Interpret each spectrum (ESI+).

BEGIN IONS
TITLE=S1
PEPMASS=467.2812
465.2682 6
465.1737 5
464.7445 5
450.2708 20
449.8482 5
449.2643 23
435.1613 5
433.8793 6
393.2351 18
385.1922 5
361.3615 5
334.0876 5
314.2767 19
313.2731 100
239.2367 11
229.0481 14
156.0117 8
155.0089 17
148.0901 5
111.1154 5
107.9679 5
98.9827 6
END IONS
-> Probably LPG 16:0, C22H45O9P, as [M+H-H2O]+. Confidence 0.75. Observed at 359 s.
Assigned peaks: 98.9827 = H4O4P+ | 111.1154 = C8H15+ | 155.0089 = C3H8O5P+ | 239.2367 = C16H31O+ | 313.2731 = C19H37O3+ | 393.2351 = C19H38O6P+ | 449.2643 = C22H42O7P+

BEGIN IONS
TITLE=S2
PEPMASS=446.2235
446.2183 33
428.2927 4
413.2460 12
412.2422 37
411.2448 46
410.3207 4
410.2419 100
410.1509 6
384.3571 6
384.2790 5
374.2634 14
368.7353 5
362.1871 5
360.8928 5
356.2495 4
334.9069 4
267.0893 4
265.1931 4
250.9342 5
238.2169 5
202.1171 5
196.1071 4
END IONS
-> Tentative composition C21H39Cl2NNaO3+. This ion alone may not settle the call. Observed at 400 s.

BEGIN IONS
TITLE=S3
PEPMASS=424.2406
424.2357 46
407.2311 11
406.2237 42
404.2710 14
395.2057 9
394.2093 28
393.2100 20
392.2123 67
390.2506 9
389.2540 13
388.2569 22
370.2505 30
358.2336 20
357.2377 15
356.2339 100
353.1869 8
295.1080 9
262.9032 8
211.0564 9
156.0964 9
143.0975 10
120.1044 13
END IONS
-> [M+H]+ of C21H39Cl2NO3; probably Columbamide C, COCC(CO)N(C)C(=O)CCC=CCCCCC(Cl)CCCCCCCl or a near isomer. Class: Fatty Acyls. Confidence 0.82. Observed at 400 s.
Candidates for C21H39Cl2NO3 [M+H]+, with the chance of each: Columbamide C, COCC(CO)N(C)C(=O)CCC=CCCCCC(Cl)CCCCCCCl (82%) | other (18%)
Assigned peaks: 356.2339 = C20H35ClNO2+ | 370.2505 = C21H37ClNO2+ | 388.2569 = C21H39ClNO3+ | 392.2123 = C20H36Cl2NO2+ | 406.2237 = C21H38Cl2NO2+ | 424.2357 = C21H40Cl2NO3+ (precursor)

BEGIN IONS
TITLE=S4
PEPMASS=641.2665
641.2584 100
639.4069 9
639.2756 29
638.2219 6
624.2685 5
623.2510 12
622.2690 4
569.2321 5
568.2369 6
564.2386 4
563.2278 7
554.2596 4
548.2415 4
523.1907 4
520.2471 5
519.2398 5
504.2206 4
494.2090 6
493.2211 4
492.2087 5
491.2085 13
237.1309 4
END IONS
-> Tentative composition C35H37N4O8+. The call may need more than this one scan. Confidence 0.53. Observed at 429 s.
Assigned peaks: 237.1309 = C10H21O6+ | 494.2090 = C30H28N3O4+ | 523.1907 = C31H27N2O6+ | 548.2415 = C30H34N3O7+ | 563.2278 = C33H31N4O5+ | 568.2369 = C34H34NO7+ | 569.2321 = C33H33N2O7+ | 623.2510 = C35H35N4O7+ | 641.2584 = C35H37N4O8+ (precursor)

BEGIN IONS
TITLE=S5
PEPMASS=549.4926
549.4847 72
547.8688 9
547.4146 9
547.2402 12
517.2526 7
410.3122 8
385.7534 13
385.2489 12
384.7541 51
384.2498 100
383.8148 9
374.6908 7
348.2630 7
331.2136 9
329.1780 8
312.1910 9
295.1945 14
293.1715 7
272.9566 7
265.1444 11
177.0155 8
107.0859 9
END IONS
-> Tentative composition C35H65O4+. This ion alone may not settle the call. Some main peaks are unassigned, so the spectrum may be mixed. Observed at 562 s.

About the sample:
Organism: Cyanobacteria
Acquired on: maXis
Preparation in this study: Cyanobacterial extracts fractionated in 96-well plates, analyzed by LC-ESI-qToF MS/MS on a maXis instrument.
Sample: method: LC-ESI-qToF MS/MS, maXis
Dataset: Cyanobacteria
